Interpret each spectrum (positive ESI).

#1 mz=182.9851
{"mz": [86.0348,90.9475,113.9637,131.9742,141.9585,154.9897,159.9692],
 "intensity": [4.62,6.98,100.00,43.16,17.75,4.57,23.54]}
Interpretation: Reads as inorganic or metal-containing ion. (p = 0.80). Eluted at 2.6 min.

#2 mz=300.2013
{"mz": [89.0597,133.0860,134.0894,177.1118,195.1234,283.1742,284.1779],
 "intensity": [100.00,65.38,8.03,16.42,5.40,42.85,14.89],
 "annotation": ["C4H9O2+ (piece *CCOCCO)","C6H13O3+ (piece *CCOCCOCCO)","","","C8H19O5+ (piece *OCCOCCOCCOCCO)","C12H27O7+ loss of NH3",""]}
Interpretation: [M+NH4]+ of C12H26O7, probably Hexaethylene glycol, OCCOCCOCCOCCOCCOCCO. (p = 0.71). Eluted at 3.0 min.
Ranked candidates for C12H26O7 [M+NH4]+: Hexaethylene glycol, OCCOCCOCCOCCOCCOCCO: 71% | something else: 29%

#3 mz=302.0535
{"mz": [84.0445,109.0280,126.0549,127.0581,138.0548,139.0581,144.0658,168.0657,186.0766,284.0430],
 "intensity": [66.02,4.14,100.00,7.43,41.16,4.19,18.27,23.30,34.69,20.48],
 "annotation": ["C4H6NO+","C6H5O2+","C6H8NO2+","","C7H8NO2+","","C6H10NO3+","","","C8H14NO8S+ loss of H2O"]}
Interpretation: Likely formula C8H15NO9S ([M+H]+, ion C8H16NO9S+). (p = 0.74). Eluted at 3.7 min.
Ranked candidates for C8H15NO9S [M+H]+: N-Acetylglucosamine 6-sulfate, CC(=O)NC1C(O)OC(COS(=O)(=O)O)C(O)C1O: 36% | something else: 64%

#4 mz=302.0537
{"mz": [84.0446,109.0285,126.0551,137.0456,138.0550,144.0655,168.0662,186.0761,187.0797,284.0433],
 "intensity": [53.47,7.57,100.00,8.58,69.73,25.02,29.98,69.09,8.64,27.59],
 "annotation": ["C4H6NO+","C6H5O2+","C6H8NO2+","","C7H8NO2+","C6H10NO3+","","","","C8H14NO8S+ loss of H2O"]}
Interpretation: Likely formula C8H15NO9S ([M+H]+, ion C8H16NO9S+). (p = 0.74). Eluted at 1.5 min.
Ranked candidates for C8H15NO9S [M+H]+: N-Acetylglucosamine 6-sulfate, CC(=O)NC1C(O)OC(COS(=O)(=O)O)C(O)C1O: 42% | something else: 58%

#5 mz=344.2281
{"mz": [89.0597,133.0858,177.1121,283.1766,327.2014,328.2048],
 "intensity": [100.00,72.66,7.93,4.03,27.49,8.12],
 "annotation": ["C4H9O2+","C6H13O3+","C8H17O4+","","C14H31O8+ loss of NH3",""]}
Interpretation: Tentatively heptaethylene glycol, OCCOCCOCCOCCOCCOCCOCCO (C14H30O8, [M+NH4]+). (p = 0.66). Eluted at 3.0 min.
Ranked candidates for C14H30O8 [M+NH4]+: heptaethylene glycol, OCCOCCOCCOCCOCCOCCOCCO: 66% | something else: 34%

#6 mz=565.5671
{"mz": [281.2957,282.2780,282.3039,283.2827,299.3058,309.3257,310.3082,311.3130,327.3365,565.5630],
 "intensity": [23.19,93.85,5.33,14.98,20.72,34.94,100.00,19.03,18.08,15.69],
 "annotation": ["C18H37N2+","C18H36NO+","","","C18H39N2O+","C20H41N2+","","","C20H43N2O+","C36H73N2O2+ (precursor)"]}
Interpretation: Likely formula C36H72N2O2 ([M+H]+, ion C36H73N2O2+). (p = 0.99). Eluted at 1.2 min.
Ranked candidates for C36H72N2O2 [M+H]+: N-[2-(hexadecanoylamino)ethyl]octadecanamide, CCCCCCCCCCCCCCCCCC(=O)NCCNC(=O)CCCCCCCCCCCCCCC: 56% | something else: 44%

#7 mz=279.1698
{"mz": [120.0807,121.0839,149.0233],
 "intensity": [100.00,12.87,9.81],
 "annotation": ["C8H10N+","","C8H5O3+"]}
Interpretation: Tentatively H-Phe-Leu-OH, CC(C)CC(NC(=O)C(N)Cc1ccccc1)C(=O)O or a related isomer (C15H22N2O3, [M+H]+). (p = 0.54). Eluted at 3.6 min.

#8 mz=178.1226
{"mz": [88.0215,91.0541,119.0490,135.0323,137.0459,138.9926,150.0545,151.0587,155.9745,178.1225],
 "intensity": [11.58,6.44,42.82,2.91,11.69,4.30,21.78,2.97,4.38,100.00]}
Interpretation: Ion formula C11H16NO+; adduct and structure open. Eluted at 3.2 min.

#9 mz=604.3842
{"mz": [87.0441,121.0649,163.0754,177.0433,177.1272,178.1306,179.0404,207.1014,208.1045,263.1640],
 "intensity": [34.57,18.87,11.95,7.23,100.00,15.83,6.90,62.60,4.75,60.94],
 "annotation": ["C4H7O2+","C8H9O+","C10H11O2+","","C12H17O+ (piece *Cc1cc(C)c(O)c(C(C)(C)C)c1)","","","C12H15O3+","","C16H23O3+ (piece *CCOC(=O)CCc1cc(C)c(O)c(C(C)(C)C)c1)"]}
Interpretation: [M+NH4]+ of C34H50O8, probably Cc1cc(CCC(=O)OCCOCCOCCOC(=O)CCc2cc(C)c(O)c(C(C)(C)C)c2)cc(C(C)(C)C)c1O. (p = 0.85). Eluted at 0.7 min.
Ranked candidates for C34H50O8 [M+NH4]+: Cc1cc(CCC(=O)OCCOCCOCCOC(=O)CCc2cc(C)c(O)c(C(C)(C)C)c2)cc(C(C)(C)C)c1O: 85% | something else: 15%

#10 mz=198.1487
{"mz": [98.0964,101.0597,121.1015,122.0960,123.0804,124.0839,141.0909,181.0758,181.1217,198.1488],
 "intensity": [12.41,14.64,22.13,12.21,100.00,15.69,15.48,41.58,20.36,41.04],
 "annotation": ["C6H12N+","C5H9O2+ loss of C6H11N","C9H13+ loss of C2H7NO2","C8H12N+ loss of C3H8O2","C8H11O+ loss of C3H9NO","","C8H13O2+ loss of C3H7N","","C11H17O2+ loss of NH3","C11H20NO2+ (precursor)"]}
Interpretation: Likely formula C11H19NO2 ([M+H]+, ion C11H20NO2+). (p = 0.87). Eluted at 3.1 min.

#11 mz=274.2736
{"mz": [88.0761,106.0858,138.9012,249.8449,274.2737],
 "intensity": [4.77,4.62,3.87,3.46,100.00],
 "annotation": ["C4H10NO+","C4H12NO2+","","","C16H36NO2+ (precursor)"]}
Interpretation: Ion formula C16H36NO2+; adduct and structure open. (p = 0.98). Eluted at 3.7 min.
Ranked candidates: Palmitic acid, CCCCCCCCCCCCCCCC(=O)O as [M+NH4]+: 30% | Lauryldiethanolamine, CCCCCCCCCCCCN(CCO)CCO as [M+H]+: 7% | something else: 63%

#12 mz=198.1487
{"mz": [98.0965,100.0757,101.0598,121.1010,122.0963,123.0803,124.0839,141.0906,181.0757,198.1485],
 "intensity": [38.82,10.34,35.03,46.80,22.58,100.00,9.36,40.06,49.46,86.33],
 "annotation": ["C6H12N+","C5H10NO+ loss of C6H10O","C5H9O2+ loss of C6H11N","C9H13+ loss of C2H7NO2","C8H12N+ loss of C3H8O2","C8H11O+ loss of C3H9NO","","C8H13O2+ loss of C3H7N","","C11H20NO2+ (precursor)"]}
Interpretation: Likely formula C11H19NO2 ([M+H]+, ion C11H20NO2+). (p = 0.87). Eluted at 2.8 min.

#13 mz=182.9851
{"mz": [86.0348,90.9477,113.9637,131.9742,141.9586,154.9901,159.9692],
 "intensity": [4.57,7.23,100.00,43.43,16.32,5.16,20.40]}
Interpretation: Reads as inorganic or metal-containing ion. (p = 0.80). Eluted at 3.2 min.

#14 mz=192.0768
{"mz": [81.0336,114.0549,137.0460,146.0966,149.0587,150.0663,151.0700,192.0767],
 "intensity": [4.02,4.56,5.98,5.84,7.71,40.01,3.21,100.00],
 "annotation": ["C5H5O+","C5H8NO2+ loss of C4H2N2","","","C7H7N3O+•","C7H8N3O+ loss of C2H2O","","C9H10N3O2+ (precursor)"]}
Interpretation: Likely formula C9H9N3O2 ([M+H]+, ion C9H10N3O2+). (p = 0.88). Eluted at 1.2 min.
Ranked candidates for C9H9N3O2 [M+H]+: CC(=O)Cc1cnc2cc[nH]c(=O)n12 (in silico): 14% | N-(2-oxo-1,3-dihydrobenzimidazol-5-yl)acetamide, CC(=O)Nc1ccc2[nH]c(=O)[nH]c2c1: 3% | something else: 83%

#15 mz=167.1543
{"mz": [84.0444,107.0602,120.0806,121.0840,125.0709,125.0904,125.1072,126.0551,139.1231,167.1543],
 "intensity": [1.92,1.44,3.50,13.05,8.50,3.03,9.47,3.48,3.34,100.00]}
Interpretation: Ion formula C10H19N2+; adduct and structure open. This scan alone may not settle the call. Eluted at 3.5 min.

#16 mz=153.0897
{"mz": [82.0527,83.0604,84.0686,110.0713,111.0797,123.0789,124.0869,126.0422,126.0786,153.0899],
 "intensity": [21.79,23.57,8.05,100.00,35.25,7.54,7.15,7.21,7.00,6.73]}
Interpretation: Neutral losses: C2H2O to 111.0797. By mass alone: 124.0869 C6H10N3+, 110.0713 C5H8N3+, 83.0604 C4H7N2+. Possible markers: 110.0713 (histidine immonium). Eluted at 0.4 min.

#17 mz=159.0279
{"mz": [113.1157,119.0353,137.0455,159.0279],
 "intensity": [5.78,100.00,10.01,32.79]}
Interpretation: By mass alone: 119.0353 C5H3N4+. Eluted at 2.0 min.

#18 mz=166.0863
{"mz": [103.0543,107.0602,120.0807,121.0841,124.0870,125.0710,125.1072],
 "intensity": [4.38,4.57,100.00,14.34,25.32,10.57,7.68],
 "annotation": ["C8H7+ loss of CH5NO2","","C8H10N+ loss of CH2O2","","","",""]}
Interpretation: Tentatively Phenylalanine, NC(Cc1ccccc1)C(=O)O or a related isomer (C9H11NO2, [M+H]+). Likely class: Carboxylic acids and derivatives. (p = 0.67). Eluted at 3.5 min.
Ranked candidates for C9H11NO2 [M+H]+: Phenylalanine, NC(Cc1ccccc1)C(=O)O: 45% | something else: 55%

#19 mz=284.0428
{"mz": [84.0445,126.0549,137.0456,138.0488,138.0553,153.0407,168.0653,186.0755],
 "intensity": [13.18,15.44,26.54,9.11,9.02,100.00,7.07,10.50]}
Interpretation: By mass alone: 168.0653 C8H10NO3+, 138.0553 C7H8NO2+, 137.0456 C5H5N4O+, 126.0549 C6H8NO2+, 84.0445 C4H6NO+. Eluted at 1.1 min.

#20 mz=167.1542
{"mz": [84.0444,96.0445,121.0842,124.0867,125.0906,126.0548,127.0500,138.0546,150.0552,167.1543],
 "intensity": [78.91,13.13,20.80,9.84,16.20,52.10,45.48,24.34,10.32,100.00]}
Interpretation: Ion formula C10H19N2+; adduct and structure open. This scan alone may not settle the call. Much of the strong signal is not assigned to this ion. Eluted at 0.9 min.

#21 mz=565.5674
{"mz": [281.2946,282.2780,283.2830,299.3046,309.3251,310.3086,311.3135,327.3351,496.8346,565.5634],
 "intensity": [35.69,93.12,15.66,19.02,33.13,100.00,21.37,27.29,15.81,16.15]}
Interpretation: Tentative composition C36H73N2O2+. This spectrum alone may not be enough to confirm it. Eluted at 1.0 min.

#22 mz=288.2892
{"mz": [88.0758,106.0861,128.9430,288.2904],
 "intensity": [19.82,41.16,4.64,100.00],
 "annotation": ["C4H10NO+","C4H12NO2+","","C17H38NO2+ (precursor)"]}
Interpretation: Ion formula C17H38NO2+; adduct and structure open. (p = 1.00). Eluted at 3.6 min.
Ranked candidates for C17H34O2 [M+NH4]+: Methyl hexadecanoate, CCCCCCCCCCCCCCCC(=O)OC: 30% | FA 17:0, CCCCCCCCCCCCCCCCC(=O)O: 19% | something else: 51%

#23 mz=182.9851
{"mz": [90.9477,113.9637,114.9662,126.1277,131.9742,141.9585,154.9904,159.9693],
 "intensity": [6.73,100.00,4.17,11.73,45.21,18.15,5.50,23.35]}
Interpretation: Reads as inorganic or metal-containing ion. (p = 0.80). Eluted at 3.8 min.

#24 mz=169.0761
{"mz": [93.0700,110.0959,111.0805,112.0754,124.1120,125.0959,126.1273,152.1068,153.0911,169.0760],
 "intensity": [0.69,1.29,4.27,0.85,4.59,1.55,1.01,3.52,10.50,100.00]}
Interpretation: By mass alone: 93.0700 C7H9+. Eluted at 2.9 min.

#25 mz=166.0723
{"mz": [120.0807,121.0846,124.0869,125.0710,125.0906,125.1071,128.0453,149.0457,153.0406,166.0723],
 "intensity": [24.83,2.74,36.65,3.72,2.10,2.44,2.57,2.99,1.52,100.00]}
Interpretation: Tentative composition C6H8N5O+. Eluted at 2.8 min.

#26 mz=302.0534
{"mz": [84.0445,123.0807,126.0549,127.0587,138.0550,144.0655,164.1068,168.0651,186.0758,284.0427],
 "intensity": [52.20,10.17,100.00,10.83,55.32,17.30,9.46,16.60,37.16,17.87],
 "annotation": ["C4H6NO+","C8H11O+","C6H8NO2+","","C7H8NO2+","C6H10NO3+","","","","C8H14NO8S+ loss of H2O"]}
Interpretation: Likely formula C8H15NO9S ([M+H]+, ion C8H16NO9S+). (p = 0.74). Eluted at 3.5 min.
Ranked candidates for C8H15NO9S [M+H]+: N-Acetylglucosamine 6-sulfate, CC(=O)NC1C(O)OC(COS(=O)(=O)O)C(O)C1O: 36% | something else: 64%

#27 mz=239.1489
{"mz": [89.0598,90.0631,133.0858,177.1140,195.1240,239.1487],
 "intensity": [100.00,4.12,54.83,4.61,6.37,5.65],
 "annotation": ["C4H9O2+","","C6H13O3+","","","C10H23O6+ (precursor)"]}
Interpretation: [M+H]+ of C10H22O6; probably pentaethylene glycol, OCCOCCOCCOCCOCCO or a near isomer. (p = 0.81). Eluted at 0.9 min.
Ranked candidates for C10H22O6 [M+H]+: pentaethylene glycol, OCCOCCOCCOCCOCCO: 45% | something else: 55%

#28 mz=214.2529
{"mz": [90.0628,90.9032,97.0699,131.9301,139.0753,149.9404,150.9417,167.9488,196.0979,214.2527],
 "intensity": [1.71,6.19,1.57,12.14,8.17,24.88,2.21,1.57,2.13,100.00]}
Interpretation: Tentative composition C14H32N+. Eluted at 3.6 min.

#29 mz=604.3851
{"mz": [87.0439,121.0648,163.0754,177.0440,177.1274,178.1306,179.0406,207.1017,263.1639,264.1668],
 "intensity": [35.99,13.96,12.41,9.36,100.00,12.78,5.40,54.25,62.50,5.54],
 "annotation": ["C4H7O2+","C8H9O+","C10H11O2+","","C12H17O+ (piece *Cc1cc(C)c(O)c(C(C)(C)C)c1)","","","C12H15O3+","C16H23O3+ (piece *CCOC(=O)CCc1cc(C)c(O)c(C(C)(C)C)c1)",""]}
Interpretation: [M+NH4]+ of C34H50O8, probably Cc1cc(CCC(=O)OCCOCCOCCOC(=O)CCc2cc(C)c(O)c(C(C)(C)C)c2)cc(C(C)(C)C)c1O. (p = 0.85). Eluted at 1.0 min.
Ranked candidates for C34H50O8 [M+NH4]+: Cc1cc(CCC(=O)OCCOCCOCCOC(=O)CCc2cc(C)c(O)c(C(C)(C)C)c2)cc(C(C)(C)C)c1O: 85% | something else: 15%

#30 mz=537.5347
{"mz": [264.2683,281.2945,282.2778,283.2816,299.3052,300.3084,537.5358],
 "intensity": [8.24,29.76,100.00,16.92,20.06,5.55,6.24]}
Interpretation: Likely formula C34H68N2O2 ([M+H]+, ion C34H69N2O2+). Eluted at 0.7 min.

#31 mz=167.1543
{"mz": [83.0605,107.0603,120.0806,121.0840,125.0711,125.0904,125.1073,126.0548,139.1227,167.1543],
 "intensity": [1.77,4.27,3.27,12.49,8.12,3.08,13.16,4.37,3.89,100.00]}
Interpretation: Ion formula C10H19N2+; adduct and structure open. This scan alone may not settle the call. Eluted at 3.2 min.

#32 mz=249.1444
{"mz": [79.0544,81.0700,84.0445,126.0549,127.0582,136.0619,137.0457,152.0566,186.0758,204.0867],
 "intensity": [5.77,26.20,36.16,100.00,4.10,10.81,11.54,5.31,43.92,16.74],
 "annotation": ["C6H7+","C6H9+","C4H6NO+","C6H8NO2+","","","","","C8H12NO4+ loss of C2H9NO","C8H14NO5+ loss of C2H7N"]}
Interpretation: Tentative composition C10H21N2O5+. (p = 0.58). Eluted at 1.0 min.
Ranked candidates for C10H20N2O5 [M+H]+: CC(=O)NC1C(O)C(O)C(CO)OC1N(C)C (in silico): 15% | something else: 85%

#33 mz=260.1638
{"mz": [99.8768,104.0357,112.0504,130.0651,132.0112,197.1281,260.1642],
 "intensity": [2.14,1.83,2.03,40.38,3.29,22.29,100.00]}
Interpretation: By mass alone: 130.0651 C9H8N+. Possible markers: 130.0651 (indole methylene). Eluted at 2.8 min.

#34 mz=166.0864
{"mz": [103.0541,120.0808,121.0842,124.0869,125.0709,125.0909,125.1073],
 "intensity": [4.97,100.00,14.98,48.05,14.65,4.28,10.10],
 "annotation": ["C8H7+ loss of CH5NO2","C8H10N+ loss of CH2O2","","","","",""]}
Interpretation: Tentatively Phenylalanine, NC(Cc1ccccc1)C(=O)O or a related isomer (C9H11NO2, [M+H]+). (p = 0.67). Eluted at 3.2 min.
Ranked candidates for C9H11NO2 [M+H]+: Phenylalanine, NC(Cc1ccccc1)C(=O)O: 44% | something else: 56%

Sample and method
Source: Homo sapiens
Mass spectrometer: Q Exactive
Clinical group: cystic fibrosis
Method: HILIC positive DDA Q Exactive
Aspergillus reads: absent
Treatment: tobramycin
Material: sputum
Extract: methanol, then water/methanol 4:1
Study: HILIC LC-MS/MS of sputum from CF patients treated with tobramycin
Tags: Cystic fibrosis, HILIC, Sputum
